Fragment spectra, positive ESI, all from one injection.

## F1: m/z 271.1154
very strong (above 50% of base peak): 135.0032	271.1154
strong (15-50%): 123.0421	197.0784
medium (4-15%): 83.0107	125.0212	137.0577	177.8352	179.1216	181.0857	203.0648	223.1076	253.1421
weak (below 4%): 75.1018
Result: Likely formula C11H20O6 ([M+Na]+, ion C11H20NaO6+). This ion alone may not settle the call. It comes off at 225 s.

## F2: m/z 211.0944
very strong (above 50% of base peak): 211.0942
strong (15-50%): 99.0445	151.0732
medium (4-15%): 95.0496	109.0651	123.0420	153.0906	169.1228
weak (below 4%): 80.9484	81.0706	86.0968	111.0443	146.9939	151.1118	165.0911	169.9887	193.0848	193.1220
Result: Neutral losses: C2H4O2 to 151.0732. By mass alone: 99.0445 C5H7O2+, 81.0706 C6H9+. It comes off at 194 s.

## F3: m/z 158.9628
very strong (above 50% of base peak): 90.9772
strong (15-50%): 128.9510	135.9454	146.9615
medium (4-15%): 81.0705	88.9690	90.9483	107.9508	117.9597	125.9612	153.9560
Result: Likely inorganic or metal-containing ion. It comes off at 238 s.

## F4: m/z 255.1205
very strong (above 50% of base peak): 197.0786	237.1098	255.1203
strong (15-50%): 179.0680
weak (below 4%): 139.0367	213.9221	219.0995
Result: Neutral losses: H2O to 237.1098. Fragments: 237.1098 C11H18NaO4+, 197.0786 C8H14NaO4+, 179.0680 C8H12NaO3+. Likely formula C11H20O5 ([M+Na]+, ion C11H20NaO5+). It comes off at 219 s.

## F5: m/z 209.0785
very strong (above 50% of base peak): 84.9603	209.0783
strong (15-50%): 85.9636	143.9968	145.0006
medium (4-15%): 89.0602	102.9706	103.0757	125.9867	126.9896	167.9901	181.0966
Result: Best ion formula, uncertain: C9H14NaO4+. The call may need more than this one scan. Much of the strong signal is not assigned to this ion. It comes off at 155 s.

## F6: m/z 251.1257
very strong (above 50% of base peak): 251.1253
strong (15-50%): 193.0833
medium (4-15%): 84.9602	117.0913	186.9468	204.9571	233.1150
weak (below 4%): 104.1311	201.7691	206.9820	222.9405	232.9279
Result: Neutral losses: H2O to 233.1150. Best ion formula, uncertain: C12H20NaO4+. This scan alone may not settle the call. It comes off at 234 s.

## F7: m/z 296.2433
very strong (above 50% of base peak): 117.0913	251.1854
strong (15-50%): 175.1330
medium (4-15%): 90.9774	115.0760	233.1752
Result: Neutral losses: C2H7N to 251.1854. Assigned ions: 251.1854 C12H27O5+, 233.1752 C12H25O4+, 117.0913 C6H13O2+, 115.0760 C6H11O2+. Tentatively CCOCC(C)OCC(C)OCC(C)OCC(C)O (C14H30O5, [M+NH4]+). Likely class: Organooxygen compounds. It comes off at 240 s.
Structure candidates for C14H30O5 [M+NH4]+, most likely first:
  CCOCC(C)OCC(C)OCC(C)OCC(C)O 62%
  2-[2-[2-(2-ethoxypropoxy)propoxy]propoxy]propan-1-ol, CCOC(C)COC(C)COC(C)COC(C)CO 6%
  none of these 32%

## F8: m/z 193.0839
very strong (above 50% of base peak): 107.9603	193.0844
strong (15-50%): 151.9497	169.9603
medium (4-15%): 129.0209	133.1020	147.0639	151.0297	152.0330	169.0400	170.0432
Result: Ion formula C9H14NaO3+; adduct and structure open. This ion alone may not settle the call. Much of the strong signal is not assigned to this ion. It comes off at 207 s.

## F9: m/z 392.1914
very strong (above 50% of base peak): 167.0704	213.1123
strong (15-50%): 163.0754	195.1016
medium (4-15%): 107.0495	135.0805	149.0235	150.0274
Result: Fragment formulas: 213.1123 C11H17O4+, 167.0704 C9H11O3+. [M+NH4]+ of C17H26O9; a weak lead is Dihydrosyringin, COc1cc(CCCO)cc(OC)c1OC1OC(CO)C(O)C(O)C1O or something close to it. It comes off at 184 s.
Structure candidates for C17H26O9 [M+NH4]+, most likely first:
  Dihydrosyringin, COc1cc(CCCO)cc(OC)c1OC1OC(CO)C(O)C(O)C1O 61%
  none of these 39%

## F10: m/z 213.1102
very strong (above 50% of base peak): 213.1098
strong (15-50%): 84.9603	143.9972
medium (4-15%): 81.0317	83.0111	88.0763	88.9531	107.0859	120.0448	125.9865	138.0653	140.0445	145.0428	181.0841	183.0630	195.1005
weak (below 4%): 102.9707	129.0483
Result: Neutral losses: H2O to 195.1005, CH4O to 181.0841. Best ion formula, uncertain: C9H18NaO4+. The call may need more than this one scan. It comes off at 213 s.

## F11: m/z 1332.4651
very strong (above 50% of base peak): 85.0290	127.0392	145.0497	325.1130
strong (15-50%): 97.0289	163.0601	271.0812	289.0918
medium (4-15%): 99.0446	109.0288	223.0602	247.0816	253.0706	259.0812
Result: By mass alone: 145.0497 C6H9O4+, 127.0392 C6H7O3+, 85.0290 C4H5O2+. It comes off at 25 s.

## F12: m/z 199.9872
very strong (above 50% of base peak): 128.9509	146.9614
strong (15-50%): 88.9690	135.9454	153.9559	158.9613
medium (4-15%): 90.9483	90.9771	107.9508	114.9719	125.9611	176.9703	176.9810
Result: Likely inorganic or metal-containing ion. It comes off at 173 s.

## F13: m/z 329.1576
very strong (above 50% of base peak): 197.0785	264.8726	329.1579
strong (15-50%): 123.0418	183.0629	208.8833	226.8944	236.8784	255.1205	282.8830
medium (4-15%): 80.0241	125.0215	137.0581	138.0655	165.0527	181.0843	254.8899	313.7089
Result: Best ion formula, uncertain: C15H22N4NaO3+. This ion alone may not settle the call. It comes off at 203 s.

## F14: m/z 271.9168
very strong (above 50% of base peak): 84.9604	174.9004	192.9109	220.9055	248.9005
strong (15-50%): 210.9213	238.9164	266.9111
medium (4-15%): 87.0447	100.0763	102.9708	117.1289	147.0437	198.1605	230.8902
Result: Likely inorganic or metal-containing ion. It comes off at 162 s.

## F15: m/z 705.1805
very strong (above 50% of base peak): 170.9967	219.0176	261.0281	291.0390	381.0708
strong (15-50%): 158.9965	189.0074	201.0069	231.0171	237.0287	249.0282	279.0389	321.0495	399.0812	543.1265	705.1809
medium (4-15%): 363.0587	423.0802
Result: Tentative formulas, best first: C28H37N2O17S+ (score 0.21, explains 96%). It comes off at 24 s.

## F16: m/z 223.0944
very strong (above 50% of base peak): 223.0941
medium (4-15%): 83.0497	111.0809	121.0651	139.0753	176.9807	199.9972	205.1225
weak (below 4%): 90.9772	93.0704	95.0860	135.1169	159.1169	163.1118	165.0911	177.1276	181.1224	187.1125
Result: Best ion formula, uncertain: C10H16NaO4+. This scan alone may not settle the call. It comes off at 158 s.

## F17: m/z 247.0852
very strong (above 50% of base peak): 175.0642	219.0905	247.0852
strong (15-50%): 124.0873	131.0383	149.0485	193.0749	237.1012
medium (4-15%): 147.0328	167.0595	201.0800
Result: Probably not a sample metabolite as such: calcium adduct ion, CaC9H19O5+. It comes off at 243 s.

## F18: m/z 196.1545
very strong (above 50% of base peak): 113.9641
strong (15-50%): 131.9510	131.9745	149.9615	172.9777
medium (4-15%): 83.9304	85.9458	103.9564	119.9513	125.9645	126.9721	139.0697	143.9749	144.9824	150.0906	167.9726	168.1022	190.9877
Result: Likely inorganic or metal-containing ion. It comes off at 36 s.

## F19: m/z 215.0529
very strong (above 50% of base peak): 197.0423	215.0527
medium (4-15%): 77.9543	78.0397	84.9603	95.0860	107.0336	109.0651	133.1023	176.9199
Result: Neutral losses: H2O to 197.0423. Tentative formulas, best first: C7H12NaO6+ (score 0.60, explains 54%); C13H11OS+ (score 0.10, explains 46%). If right, neutral C7H12O6, [M+Na]+. Under C7H12NaO6+: main product ions: 197.0423 C7H10NaO5+, 107.0336 C3H7O4+. It comes off at 129 s.

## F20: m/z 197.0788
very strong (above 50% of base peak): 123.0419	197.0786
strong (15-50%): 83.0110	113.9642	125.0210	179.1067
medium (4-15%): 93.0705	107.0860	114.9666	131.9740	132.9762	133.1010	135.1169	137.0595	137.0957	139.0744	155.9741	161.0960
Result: Assigned ions: 137.0595 C8H9O2+, 125.0210 C4H6NaO3+, 123.0419 C5H8NaO2+, 93.0705 C7H9+, 83.0110 C2H4NaO2+. Best ion formula, uncertain: C8H14NaO4+. It comes off at 167 s.

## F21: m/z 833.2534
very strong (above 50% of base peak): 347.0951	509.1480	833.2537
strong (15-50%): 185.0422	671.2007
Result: Neutral losses: C6H10O5 to 671.2007, C12H20O10 to 509.1480. Main product ions: 509.1480 C18H30NaO15+, 347.0951 C12H20NaO10+. Likely formula C30H50O25 ([M+Na]+, ion C30H50NaO25+). It comes off at 27 s.

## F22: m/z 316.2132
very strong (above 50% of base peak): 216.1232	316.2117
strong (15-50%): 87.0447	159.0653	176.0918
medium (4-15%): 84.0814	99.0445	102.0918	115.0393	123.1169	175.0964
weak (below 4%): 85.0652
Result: Peaks explained: 216.1232 C10H18NO4+, 87.0447 C4H7O2+. Tentatively COC(=O)CCC(=O)OCCN1C(C)(C)CC(O)CC1(C)C (C16H29NO5, [M+H]+). It comes off at 160 s.
Structure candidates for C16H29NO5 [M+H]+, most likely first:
  COC(=O)CCC(=O)OCCN1C(C)(C)CC(O)CC1(C)C 64%
  C=C(CC(=O)OC)OOCCN1C(C)(C)CC(O)CC1(C)C 6%
  COC(=O)CCC(=O)OCCN1C(C)(C)CCC(O)C1(C)C 3%
  none of these 27%

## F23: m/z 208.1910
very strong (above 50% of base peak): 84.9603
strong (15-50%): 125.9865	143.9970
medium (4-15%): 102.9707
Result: Best ion formula, uncertain: C10H26NO3+. The call may need more than this one scan. Much of the strong signal is not assigned to this ion. It comes off at 245 s.

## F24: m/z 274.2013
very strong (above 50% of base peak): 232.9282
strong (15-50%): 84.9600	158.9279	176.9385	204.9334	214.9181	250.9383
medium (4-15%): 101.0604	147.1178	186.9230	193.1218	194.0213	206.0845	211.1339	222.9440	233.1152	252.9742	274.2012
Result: Ion formula C14H28NO4+; adduct and structure open. This scan alone may not settle the call. Much of the strong signal is not assigned to this ion. It comes off at 230 s.

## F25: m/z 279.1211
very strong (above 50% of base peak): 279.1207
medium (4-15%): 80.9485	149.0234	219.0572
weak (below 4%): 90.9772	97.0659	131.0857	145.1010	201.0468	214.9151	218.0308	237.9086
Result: By mass alone: 145.1010 C11H13+, 131.0857 C10H11+. It comes off at 200 s.

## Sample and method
Sample origin: Mus musculus
MS platform: Q Exactive
Study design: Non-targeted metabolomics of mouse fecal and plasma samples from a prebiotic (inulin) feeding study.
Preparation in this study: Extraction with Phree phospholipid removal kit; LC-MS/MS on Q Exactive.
Run details: treatment: inulin prebiotic; extract: Phree phospholipid removal kit
Project: Plasma and Fecal Samples
